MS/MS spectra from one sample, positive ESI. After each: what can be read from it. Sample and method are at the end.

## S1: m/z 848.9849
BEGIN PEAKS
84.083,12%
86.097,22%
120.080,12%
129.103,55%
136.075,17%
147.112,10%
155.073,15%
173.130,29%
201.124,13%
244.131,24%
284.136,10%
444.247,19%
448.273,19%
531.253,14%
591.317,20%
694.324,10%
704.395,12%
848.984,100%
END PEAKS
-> Low-mass fragments fit 147.112 C6H15N2O2+, 86.097 C5H12N+. Possible markers: 86.097 (leucine or isoleucine immonium). No confident formula. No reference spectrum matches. RT 4.1 min.

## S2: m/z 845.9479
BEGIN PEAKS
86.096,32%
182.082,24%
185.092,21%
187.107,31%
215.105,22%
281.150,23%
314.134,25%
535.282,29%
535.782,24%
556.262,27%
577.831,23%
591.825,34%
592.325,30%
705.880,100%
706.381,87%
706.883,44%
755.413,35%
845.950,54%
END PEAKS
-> Low-mass fragments fit 86.096 C5H12N+. Possible markers: 86.096 (leucine or isoleucine immonium). No confident formula. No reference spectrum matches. RT 4.4 min.

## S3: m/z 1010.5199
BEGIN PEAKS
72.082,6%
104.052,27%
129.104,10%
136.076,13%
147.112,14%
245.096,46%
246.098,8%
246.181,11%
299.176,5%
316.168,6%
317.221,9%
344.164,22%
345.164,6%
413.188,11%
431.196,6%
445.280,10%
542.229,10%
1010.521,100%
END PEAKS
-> Low-mass fragments fit 147.112 C6H15N2O2+, 129.104 C6H13N2O+, 72.082 C4H10N+. No confident formula. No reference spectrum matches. RT 4.6 min.

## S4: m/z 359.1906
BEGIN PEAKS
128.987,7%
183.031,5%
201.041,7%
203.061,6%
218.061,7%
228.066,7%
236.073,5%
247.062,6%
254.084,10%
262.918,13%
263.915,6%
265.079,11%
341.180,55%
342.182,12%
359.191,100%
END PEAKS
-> Precursor loses H2O to 341.180. Ranked ion formulas (unconfirmed): C19H24FN4O2+ 0.22. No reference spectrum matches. RT 6.7 min.

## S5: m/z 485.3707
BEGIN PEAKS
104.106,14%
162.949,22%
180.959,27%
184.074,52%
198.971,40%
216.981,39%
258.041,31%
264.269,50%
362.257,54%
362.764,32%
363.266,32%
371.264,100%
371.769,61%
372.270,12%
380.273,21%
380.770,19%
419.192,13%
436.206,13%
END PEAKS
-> Low-mass fragments fit 104.106 C5H14NO+. No confident formula. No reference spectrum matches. RT 7.7 min.

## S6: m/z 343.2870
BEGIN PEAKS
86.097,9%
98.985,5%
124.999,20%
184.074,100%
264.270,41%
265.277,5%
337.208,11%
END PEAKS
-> Low-mass fragments fit 86.097 C5H12N+. Ranked ion formulas (unconfirmed): C21H35N4+ 0.14. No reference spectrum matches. RT 8.1 min.

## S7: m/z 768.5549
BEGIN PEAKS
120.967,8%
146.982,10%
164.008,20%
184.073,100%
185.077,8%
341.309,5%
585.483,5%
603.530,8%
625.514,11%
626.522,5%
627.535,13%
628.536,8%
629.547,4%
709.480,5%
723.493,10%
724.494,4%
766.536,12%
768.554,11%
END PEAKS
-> Ion formula probably C43H79NO8P+. Class: Glycerophospholipids. Confidence 0.84. RT 10.0 min.
Annotated peaks: 768.554: C43H79NO8P+ precursor | 723.493: C41H72O8P+ (loss of C2H7N) | 709.480: C40H70O8P+ (loss of C3H9N) | 627.535: C41H71O4+ (loss of C2H8NO4P) | 184.073: C5H15NO4P+

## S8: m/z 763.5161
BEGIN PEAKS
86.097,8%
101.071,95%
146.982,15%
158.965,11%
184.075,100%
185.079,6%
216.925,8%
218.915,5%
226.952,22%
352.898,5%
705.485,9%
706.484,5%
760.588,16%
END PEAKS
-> Low-mass fragments fit 101.071 C4H9N2O+, 86.097 C5H12N+. No confident formula. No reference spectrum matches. RT 11.4 min.

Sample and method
Sample origin: Mus musculus
Mass spectrometer: impact
Preparation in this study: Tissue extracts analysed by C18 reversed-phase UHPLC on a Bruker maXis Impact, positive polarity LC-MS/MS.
Method: C18 RP-UHPLC positive maXis Impact
Material: vagina
